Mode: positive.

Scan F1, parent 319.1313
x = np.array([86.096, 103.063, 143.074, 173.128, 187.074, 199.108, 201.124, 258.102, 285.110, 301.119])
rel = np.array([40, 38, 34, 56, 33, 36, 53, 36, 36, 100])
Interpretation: Neutral losses: H2O to 301.119. Low-mass fragments fit 173.128 C8H17N2O2+, 86.096 C5H12N+. No formula scored well. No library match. RT = 94 s

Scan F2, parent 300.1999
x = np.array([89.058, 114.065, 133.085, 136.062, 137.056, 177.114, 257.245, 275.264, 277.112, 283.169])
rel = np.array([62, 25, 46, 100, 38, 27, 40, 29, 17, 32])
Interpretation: Best ion formula, uncertain: C12H30NO7+. A better scan would help confirm this. Much of the strong signal is not assigned to this ion. RT = 124 s

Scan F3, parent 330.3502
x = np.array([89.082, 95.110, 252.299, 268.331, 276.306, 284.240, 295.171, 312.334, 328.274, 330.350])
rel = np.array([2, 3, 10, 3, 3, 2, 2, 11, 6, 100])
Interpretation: No formula scored well. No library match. RT = 168 s

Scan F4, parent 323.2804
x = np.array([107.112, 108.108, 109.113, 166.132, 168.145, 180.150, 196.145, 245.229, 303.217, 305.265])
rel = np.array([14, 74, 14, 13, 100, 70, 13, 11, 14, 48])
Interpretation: No formula scored well. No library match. RT = 168 s

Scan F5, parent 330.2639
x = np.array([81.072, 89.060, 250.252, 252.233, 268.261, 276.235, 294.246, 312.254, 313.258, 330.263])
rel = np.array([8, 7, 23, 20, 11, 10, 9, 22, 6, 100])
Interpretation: Composition C18H36NO4+; not identified further. RT = 169 s

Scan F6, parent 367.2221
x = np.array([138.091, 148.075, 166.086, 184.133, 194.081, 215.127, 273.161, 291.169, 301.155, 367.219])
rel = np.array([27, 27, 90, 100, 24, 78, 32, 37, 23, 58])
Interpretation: Best ion formula, uncertain: C19H31N2O5+. Confidence 0.55. RT = 175 s.
Fragment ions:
  367.219: C19H31N2O5+ (precursor)
  291.169: C16H23N2O3+
  215.127: C11H19O4+
  194.081: C10H12NO3+
  184.133: C10H18NO2+
  166.086: C9H12NO2+
  148.075: C9H10NO+
  138.091: C8H12NO+

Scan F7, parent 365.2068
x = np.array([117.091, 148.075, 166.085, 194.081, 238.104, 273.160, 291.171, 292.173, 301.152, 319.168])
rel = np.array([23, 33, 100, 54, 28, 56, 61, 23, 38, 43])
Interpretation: Best ion formula, uncertain: C19H29N2O5+. Confidence 0.59. RT = 178 s.
Fragment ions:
  301.152: C17H21N2O3+
  273.160: C16H21N2O2+
  194.081: C10H12NO3+
  166.085: C9H12NO2+
  148.075: C9H10NO+
  117.091: C6H13O2+

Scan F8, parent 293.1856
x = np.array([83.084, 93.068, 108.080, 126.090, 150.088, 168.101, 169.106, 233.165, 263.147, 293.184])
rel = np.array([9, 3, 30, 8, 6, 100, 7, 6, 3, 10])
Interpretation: Likely formula C16H24N2O3 ([M+H]+, ion C16H25N2O3+). A better scan would help confirm this. Confidence 0.75. RT = 180 s.
Fragment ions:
  293.184: C16H25N2O3+ (precursor)
  233.165: C14H21N2O+
  168.101: C9H14NO2+
  126.090: C7H12NO+
  108.080: C7H10N+

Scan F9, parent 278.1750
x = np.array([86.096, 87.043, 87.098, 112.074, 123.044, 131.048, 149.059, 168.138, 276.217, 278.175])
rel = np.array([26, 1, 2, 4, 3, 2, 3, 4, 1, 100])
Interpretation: Likely formula C16H23NO3 ([M+H]+, ion C16H24NO3+). A better scan would help confirm this. Confidence 0.87. RT = 184 s.
Fragment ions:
  278.175: C16H24NO3+ (precursor)
  168.138: C10H18NO+
  149.059: C9H9O2+
  131.048: C9H7O+
  123.044: C7H7O2+
  112.074: C6H10NO+
  86.096: C5H12N+
Possible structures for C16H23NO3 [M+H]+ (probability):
  O=C(CCCCc1ccc(O)c(O)c1)N1CCCCC1 0.34
  not listed 0.66

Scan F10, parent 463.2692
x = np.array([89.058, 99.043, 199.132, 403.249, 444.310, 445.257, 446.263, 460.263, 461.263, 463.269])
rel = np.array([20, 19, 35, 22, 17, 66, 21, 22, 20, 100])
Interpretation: Best ion formula, uncertain: C26H39O7+. Confidence 0.74. RT = 186 s.
Fragment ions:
  445.257: C26H37O6+
  199.132: C11H19O3+
  99.043: C5H7O2+

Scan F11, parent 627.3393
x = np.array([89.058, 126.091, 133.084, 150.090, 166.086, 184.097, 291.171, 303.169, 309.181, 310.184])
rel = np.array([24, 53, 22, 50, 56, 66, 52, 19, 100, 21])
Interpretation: Best ion formula, uncertain: C33H47N4O8+. Confidence 0.58. RT = 187 s.
Fragment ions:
  309.181: C16H25N2O4+
  303.169: C17H23N2O3+
  291.171: C19H21N3+•
  184.097: C9H14NO3+
  166.086: C9H12NO2+
  150.090: C9H12NO+
  126.091: C7H12NO+

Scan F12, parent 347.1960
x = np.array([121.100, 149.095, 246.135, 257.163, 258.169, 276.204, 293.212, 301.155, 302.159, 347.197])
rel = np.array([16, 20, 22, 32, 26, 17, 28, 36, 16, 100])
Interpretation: Low-mass fragments fit 121.100 C9H13+. No formula scored well. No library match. RT = 188 s

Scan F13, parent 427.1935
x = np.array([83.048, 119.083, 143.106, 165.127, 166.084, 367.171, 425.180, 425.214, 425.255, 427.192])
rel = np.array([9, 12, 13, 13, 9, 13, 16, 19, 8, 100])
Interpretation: Neutral losses: C2H4O2 to 367.171. Low-mass fragments fit 165.127 C11H17O+, 143.106 C8H15O2+. No formula scored well. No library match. RT = 193 s

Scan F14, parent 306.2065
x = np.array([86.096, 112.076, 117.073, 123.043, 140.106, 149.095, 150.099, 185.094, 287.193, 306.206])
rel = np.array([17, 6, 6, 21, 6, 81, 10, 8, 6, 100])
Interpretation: Likely formula C18H27NO3 ([M+H]+, ion C18H28NO3+). Confidence 0.80. RT = 207 s.
Fragment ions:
  306.206: C18H28NO3+ (precursor)
  149.095: C10H13O+
  140.106: C8H14NO+
  123.043: C7H7O2+
  112.076: C6H10NO+
  86.096: C5H12N+

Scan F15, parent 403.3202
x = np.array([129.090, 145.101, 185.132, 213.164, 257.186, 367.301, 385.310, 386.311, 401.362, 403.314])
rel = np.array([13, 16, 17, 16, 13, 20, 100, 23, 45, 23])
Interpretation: Composition C26H43O3+; not identified further. A better scan would help confirm this. Confidence 0.94. RT = 210 s.
Fragment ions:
  403.314: C26H43O3+ (precursor)
  385.310: C26H41O2+
  185.132: C14H17+
  145.101: C11H13+
  129.090: C7H13O2+

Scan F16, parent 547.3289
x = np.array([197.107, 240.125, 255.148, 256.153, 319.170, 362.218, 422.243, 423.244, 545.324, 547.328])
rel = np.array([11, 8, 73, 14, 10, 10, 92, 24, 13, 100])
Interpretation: Likely formula C32H42N4O4 ([M+H]+, ion C32H43N4O4+). Likely class: Tetrapyrroles and derivatives. Confidence 0.74. RT = 216 s.
Fragment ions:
  362.218: C20H30N2O4+•
  255.148: C16H19N2O+
  197.107: C13H13N2+

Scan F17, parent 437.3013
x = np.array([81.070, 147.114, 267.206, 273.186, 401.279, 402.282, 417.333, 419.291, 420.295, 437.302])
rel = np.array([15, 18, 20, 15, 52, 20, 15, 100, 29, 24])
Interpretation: Neutral losses: 2 H2O to 401.279. Low-mass fragments fit 81.070 C6H9+. No formula scored well. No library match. RT = 220 s

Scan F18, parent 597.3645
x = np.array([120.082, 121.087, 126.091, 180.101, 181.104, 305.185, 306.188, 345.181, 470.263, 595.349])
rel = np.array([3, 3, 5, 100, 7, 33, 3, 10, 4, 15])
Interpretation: [M+H]+ of C33H48N4O6, probably Stercobilinogen, CCC1C(=O)NC(Cc2[nH]c(Cc3[nH]c(CC4NC(=O)C(C)C4CC)c(C)c3CCC(=O)O)c(CCC(=O)O)c2C)C1C. Likely class: Tetrapyrroles and derivatives. Confidence 0.71. RT = 222 s.
Fragment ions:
  470.263: C26H36N3O5+
  345.181: C19H25N2O4+
  305.185: C17H25N2O3+
  180.101: C10H14NO2+
  126.091: C7H12NO+
Possible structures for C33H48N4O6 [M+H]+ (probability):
  Stercobilinogen, CCC1C(=O)NC(Cc2[nH]c(Cc3[nH]c(CC4NC(=O)C(C)C4CC)c(C)c3CCC(=O)O)c(CCC(=O)O)c2C)C1C 0.71
  not listed 0.29

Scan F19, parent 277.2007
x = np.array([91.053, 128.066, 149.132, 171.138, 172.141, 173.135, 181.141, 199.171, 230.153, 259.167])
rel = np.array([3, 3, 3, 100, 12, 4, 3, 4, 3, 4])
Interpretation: Composition C14H29O5+; not identified further. A better scan would help confirm this. RT = 222 s

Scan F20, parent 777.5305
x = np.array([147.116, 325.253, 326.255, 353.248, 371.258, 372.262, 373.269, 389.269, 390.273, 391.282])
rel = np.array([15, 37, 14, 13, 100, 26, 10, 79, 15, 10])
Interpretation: Composition C48H73O8+; not identified further. Another ion of the same compound would help confirm this. RT = 240 s

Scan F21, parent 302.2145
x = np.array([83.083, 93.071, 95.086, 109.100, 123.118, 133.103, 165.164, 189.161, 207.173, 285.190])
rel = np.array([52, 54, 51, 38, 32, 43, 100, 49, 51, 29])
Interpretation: Best ion formula, uncertain: C16H32NO2S+. RT = 246 s

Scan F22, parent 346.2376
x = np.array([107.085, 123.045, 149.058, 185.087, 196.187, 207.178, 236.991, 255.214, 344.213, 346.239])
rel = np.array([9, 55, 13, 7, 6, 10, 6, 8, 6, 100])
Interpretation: Low-mass fragments fit 107.085 C8H11+. No formula scored well. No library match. RT = 249 s

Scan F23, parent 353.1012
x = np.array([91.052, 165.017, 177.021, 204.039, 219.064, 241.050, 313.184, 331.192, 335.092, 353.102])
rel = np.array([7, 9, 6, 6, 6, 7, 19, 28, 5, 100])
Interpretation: Best ion formula, uncertain: C20H17O6+. The call may need more than this one scan. RT = 253 s

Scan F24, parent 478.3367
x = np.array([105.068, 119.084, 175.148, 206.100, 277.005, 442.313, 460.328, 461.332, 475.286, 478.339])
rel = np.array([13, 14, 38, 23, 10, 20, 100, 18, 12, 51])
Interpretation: Neutral losses: 2 H2O to 442.313. Low-mass fragments fit 119.084 C9H11+. No formula scored well. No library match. RT = 253 s

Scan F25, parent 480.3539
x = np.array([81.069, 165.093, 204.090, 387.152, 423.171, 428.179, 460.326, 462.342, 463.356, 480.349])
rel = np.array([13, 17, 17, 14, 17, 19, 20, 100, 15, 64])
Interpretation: Neutral losses: H2O to 462.342. No formula scored well. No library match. RT = 262 s

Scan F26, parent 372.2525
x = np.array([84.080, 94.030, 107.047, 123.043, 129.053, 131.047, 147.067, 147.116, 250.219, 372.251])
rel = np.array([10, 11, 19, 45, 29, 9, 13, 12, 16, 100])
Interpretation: Best ion formula, uncertain: C23H34NO3+. RT = 277 s

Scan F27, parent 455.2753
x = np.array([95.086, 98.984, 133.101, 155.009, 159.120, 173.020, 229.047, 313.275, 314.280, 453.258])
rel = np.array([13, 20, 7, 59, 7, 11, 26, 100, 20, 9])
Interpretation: Composition C21H44O8P+; not identified further. Likely class: Glycerophospholipids. Confidence 0.98. RT = 280 s.
Fragment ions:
  229.047: C6H14O7P+
  173.020: C3H10O6P+
  155.009: C3H8O5P+
  133.101: C10H13+
  98.984: H4O4P+
  95.086: C7H11+

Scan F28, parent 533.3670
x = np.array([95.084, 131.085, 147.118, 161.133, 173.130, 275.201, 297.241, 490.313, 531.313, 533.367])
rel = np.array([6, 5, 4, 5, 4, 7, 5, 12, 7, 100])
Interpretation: Low-mass fragments fit 131.085 C10H11+. No formula scored well. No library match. RT = 292 s

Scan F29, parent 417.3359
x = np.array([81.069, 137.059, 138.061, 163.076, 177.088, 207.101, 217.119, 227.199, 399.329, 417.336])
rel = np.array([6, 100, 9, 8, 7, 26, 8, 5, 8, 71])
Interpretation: Composition C27H45O3+; not identified further. A better scan would help confirm this. Confidence 0.95. RT = 330 s.
Fragment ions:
  417.336: C27H45O3+ (precursor)
  227.199: C14H27O2+
  207.101: C12H15O3+
  163.076: C10H11O2+
  137.059: C8H9O2+
  81.069: C6H9+

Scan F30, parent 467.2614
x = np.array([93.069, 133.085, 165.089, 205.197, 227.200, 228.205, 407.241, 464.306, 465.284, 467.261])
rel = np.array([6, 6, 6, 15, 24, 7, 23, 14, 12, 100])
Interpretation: Best ion formula, uncertain: C23H40NaO8+. Confidence 0.75. RT = 331 s.
Fragment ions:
  467.261: C23H40NaO8+ (precursor)
  407.241: C23H35O6+
  227.200: C14H27O2+
  133.085: C6H13O3+
  93.069: C7H9+

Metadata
Sample origin: Homo sapiens
MS platform: maXis
Sample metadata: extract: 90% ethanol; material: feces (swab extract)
Dataset: AMG 500 09202016
Accession: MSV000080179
